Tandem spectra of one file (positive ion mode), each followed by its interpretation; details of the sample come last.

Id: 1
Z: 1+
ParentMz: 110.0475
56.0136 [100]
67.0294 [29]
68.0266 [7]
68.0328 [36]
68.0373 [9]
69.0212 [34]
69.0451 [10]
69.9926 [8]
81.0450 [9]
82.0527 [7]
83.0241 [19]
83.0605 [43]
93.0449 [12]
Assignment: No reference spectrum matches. No formula scored well. Low-mass fragments fit 93.0449 C5H5N2+, 83.0241 C3H3N2O+, 81.0450 C4H5N2+, 69.0451 C3H5N2+, 67.0294 C3H3N2+, 56.0136 C2H2NO+. It comes off at 0.1 min.

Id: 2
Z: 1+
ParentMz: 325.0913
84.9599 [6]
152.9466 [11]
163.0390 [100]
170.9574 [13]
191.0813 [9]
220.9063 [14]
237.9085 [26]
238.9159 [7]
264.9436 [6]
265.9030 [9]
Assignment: Ion formula probably C15H17O8+. It comes off at 0.9 min.
Peak formulas, by exact mass: 163.0390 C9H7O3+

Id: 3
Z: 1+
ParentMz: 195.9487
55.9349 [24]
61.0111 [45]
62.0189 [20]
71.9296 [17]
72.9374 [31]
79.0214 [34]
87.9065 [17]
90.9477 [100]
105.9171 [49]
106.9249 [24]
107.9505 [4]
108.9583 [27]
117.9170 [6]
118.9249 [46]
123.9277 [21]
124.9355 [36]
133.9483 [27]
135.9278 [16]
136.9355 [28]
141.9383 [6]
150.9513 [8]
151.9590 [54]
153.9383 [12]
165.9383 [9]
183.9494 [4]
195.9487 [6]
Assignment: Reads as inorganic or metal-containing ion. It comes off at 0.8 min.

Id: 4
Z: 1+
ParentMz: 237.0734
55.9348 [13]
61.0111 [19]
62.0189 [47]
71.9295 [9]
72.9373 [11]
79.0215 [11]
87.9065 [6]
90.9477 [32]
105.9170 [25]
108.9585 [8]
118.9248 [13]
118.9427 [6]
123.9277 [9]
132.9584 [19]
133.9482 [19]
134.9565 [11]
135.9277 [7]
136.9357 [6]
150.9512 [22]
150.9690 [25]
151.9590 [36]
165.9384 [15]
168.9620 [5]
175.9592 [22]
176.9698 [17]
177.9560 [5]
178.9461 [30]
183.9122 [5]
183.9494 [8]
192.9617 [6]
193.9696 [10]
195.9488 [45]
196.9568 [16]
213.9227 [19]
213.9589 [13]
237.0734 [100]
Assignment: Ion formula C10H14NaO5+; adduct and structure open. Another ion of the same compound would help confirm this. Much of the strong signal is not assigned to this ion. It comes off at 0.8 min.

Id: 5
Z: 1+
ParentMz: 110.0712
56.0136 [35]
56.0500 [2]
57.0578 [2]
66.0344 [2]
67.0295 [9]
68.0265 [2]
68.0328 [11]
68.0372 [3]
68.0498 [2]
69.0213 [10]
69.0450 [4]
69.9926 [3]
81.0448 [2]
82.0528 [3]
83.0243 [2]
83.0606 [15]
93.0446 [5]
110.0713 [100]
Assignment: C5H8N3+; most likely C5H7N3 as [M+H]+. No structure assigned. It comes off at 0.1 min.

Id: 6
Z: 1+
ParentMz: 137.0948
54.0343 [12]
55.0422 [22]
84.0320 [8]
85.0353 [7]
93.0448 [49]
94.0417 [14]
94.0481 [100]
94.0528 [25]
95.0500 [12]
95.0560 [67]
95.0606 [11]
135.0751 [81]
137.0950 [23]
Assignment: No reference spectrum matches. No formula scored well. Low-mass fragments fit 95.0606 C5H7N2+, 93.0448 C5H5N2+. It comes off at 0.5 min.

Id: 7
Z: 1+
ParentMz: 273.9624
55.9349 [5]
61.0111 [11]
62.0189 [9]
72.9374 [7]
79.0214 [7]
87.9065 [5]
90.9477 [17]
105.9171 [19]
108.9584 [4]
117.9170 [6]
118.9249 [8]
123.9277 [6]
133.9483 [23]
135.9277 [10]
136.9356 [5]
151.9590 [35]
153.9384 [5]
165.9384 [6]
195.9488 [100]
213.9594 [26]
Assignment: Reads as inorganic or metal-containing ion. It comes off at 0.8 min.

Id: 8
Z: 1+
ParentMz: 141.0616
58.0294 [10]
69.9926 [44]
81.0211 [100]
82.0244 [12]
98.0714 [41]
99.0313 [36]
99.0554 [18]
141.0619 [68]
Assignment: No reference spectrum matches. No formula scored well. It comes off at 0.6 min.

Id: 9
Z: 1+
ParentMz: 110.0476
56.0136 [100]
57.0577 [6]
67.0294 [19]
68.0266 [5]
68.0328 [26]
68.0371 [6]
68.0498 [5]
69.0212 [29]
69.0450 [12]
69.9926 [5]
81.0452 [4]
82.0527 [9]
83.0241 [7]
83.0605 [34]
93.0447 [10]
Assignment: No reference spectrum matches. No formula scored well. Low-mass fragments fit 93.0447 C5H5N2+, 83.0241 C3H3N2O+, 69.0450 C3H5N2+, 67.0294 C3H3N2+, 56.0136 C2H2NO+. It comes off at 0.8 min.

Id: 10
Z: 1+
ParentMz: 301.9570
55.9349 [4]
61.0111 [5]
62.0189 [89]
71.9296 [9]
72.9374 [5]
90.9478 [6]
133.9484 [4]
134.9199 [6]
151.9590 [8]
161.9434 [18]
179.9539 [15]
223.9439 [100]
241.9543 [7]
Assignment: Reads as inorganic or metal-containing ion. It comes off at 0.8 min.

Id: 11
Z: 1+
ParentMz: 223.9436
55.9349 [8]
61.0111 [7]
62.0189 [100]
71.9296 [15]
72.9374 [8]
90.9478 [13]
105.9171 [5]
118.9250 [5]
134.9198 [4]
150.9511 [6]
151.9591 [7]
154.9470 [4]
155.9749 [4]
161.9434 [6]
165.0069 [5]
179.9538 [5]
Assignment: Reads as inorganic or metal-containing ion. It comes off at 0.8 min.

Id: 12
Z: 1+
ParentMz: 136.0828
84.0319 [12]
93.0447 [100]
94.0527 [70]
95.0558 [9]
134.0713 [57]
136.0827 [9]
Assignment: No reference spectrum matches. No formula scored well. It comes off at 0.3 min.

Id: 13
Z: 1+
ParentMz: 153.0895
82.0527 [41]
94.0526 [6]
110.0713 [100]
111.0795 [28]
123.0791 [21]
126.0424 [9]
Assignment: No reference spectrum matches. No formula scored well. Neutral losses: CH2O to 123.0791, C2H2O to 111.0795. Low-mass fragments fit 110.0713 C5H8N3+. Possible markers: 110.0713 (histidine immonium). It comes off at 0.3 min.

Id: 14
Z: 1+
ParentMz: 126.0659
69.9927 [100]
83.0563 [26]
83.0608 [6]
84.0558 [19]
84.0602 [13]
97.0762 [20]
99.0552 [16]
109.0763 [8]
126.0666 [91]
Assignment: Ion formula C5H8N3O+; adduct and structure open. It comes off at 0.3 min.

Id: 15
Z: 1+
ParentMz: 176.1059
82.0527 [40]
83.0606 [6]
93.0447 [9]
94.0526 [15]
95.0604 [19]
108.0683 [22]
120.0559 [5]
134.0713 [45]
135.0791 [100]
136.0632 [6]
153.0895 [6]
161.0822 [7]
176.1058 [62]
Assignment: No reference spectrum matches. No formula scored well. Low-mass fragments fit 161.0822 C8H9N4+, 134.0713 C7H8N3+. It comes off at 0.0 min.

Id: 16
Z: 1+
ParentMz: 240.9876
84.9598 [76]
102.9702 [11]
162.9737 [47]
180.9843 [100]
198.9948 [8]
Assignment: Reads as inorganic or metal-containing ion. This scan alone may not settle the call. It comes off at 0.8 min.

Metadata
Mass spectrometer: Q-Exactive plus
Sample: material: NIH standard mixture; run type: standard; method: MS1 resolution 17K, TOP8; dose: concentration level 1
Project: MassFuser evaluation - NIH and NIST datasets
